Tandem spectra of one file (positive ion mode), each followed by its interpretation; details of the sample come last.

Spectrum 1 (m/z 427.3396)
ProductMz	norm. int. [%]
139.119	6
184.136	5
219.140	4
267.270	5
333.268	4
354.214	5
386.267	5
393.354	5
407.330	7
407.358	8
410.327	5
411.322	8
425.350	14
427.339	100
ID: Precursor loses H2S to 393.354. Observed at 461 s.

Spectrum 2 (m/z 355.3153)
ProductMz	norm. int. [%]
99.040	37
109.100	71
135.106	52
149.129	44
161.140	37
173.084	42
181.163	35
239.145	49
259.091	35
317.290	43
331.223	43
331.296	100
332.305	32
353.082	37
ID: Small ions: 161.140 C6H17N4O+. Observed at 461 s.

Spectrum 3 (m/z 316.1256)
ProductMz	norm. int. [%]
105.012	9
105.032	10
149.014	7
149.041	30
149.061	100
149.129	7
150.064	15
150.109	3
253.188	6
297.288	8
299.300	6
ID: [M+H]+ of C18H18O5; best candidate, uncertain: Diethylene glycol dibenzoate, O=C(OCCOCCOC(=O)c1ccccc1)c1ccccc1. What was isolated is the M+1 isotope of that ion. (p = 0.60). Observed at 471 s.

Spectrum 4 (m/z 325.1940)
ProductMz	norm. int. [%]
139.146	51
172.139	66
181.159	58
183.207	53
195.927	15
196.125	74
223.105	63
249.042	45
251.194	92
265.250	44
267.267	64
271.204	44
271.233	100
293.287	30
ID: Precursor loses C2H2O3 to 251.194. Small ions: 139.146 C10H19+. Observed at 473 s.

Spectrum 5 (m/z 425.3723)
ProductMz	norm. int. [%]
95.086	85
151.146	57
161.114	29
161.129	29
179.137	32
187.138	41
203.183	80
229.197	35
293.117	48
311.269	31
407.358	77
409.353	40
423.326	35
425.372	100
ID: Tentative composition C30H49O+. A better scan would help confirm this. Much of the strong signal is not assigned to this ion. Observed at 476 s.

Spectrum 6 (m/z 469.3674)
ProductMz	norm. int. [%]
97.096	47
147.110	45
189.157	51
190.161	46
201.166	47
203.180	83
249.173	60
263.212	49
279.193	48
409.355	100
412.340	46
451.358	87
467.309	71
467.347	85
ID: Tentative composition C31H49O3+. A better scan would help confirm this. Much of the strong signal is not assigned to this ion. Observed at 481 s.

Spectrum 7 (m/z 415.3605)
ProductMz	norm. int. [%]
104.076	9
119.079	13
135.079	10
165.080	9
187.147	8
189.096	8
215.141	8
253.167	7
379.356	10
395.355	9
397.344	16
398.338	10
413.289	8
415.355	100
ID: Precursor loses NH3 to 398.338, HF to 395.355. Observed at 498 s.

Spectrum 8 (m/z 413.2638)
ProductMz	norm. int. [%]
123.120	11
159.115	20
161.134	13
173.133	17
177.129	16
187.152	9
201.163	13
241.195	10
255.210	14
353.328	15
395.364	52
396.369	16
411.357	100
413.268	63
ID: Tentative composition C24H38NaO4+. A better scan would help confirm this. Observed at 504 s.

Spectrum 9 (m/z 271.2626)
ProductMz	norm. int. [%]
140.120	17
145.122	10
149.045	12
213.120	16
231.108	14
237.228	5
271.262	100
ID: Tentative composition C17H35O2+. Observed at 510 s.

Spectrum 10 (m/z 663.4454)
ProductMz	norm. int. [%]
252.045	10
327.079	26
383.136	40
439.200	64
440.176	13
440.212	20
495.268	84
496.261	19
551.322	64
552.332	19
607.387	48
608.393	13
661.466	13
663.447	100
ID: C42H64O4P+; most likely C42H63O4P as [M+H]+. No structure assigned. A better scan would help confirm this. (p = 0.72). Observed at 518 s.
Structure candidates for C42H63O4P [M+H]+, most likely first: Tris(2,4-di-tert-butylphenyl)phosphate, CC(C)(C)c1ccc(OP(=O)(Oc2ccc(C(C)(C)C)cc2C(C)(C)C)Oc2ccc(C(C)(C)C)cc2C(C)(C)C)c(C(C)(C)C)c1: 0.25 | tris(2,6-ditert-butylphenyl) phosphate, CC(C)(C)c1cccc(C(C)(C)C)c1OP(=O)(Oc1c(C(C)(C)C)cccc1C(C)(C)C)Oc1c(C(C)(C)C)cccc1C(C)(C)C: 0.03 | not listed: 0.72

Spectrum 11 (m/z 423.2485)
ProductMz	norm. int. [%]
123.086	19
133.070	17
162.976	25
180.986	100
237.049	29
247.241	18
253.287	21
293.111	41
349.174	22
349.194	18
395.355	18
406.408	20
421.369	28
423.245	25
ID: Tentative composition C20H40O7P+. A better scan would help confirm this. Much of the strong signal is not assigned to this ion. Observed at 537 s.

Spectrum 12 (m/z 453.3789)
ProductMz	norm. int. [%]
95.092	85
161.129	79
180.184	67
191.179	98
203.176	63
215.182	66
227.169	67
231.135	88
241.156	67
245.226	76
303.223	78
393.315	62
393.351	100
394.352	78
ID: Ranked ion formulas (unconfirmed): C25H49N4O3+, score 0.10. Observed at 539 s.

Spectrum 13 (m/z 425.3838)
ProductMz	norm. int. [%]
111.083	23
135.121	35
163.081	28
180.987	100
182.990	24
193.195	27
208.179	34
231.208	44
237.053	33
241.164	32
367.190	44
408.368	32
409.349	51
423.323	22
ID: Unassigned. Observed at 542 s.

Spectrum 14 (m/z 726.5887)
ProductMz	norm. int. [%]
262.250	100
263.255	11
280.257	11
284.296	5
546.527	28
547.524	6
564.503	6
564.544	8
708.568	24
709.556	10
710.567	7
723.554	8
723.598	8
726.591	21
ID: Likely the lipid HexCer 36:2;O2 (C42H79NO8, [M+H]+). (p = 0.74). Observed at 549 s.

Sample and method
Source given for the study: environmental samples
MS platform: maXis
Method: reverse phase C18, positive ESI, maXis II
Material: soil swab near human cadaver
Setting: temperate forest facility
Treatment: cadaver decomposition
Project: Postmortem interval prediction using metabolomics - Soil samples during body decomposition
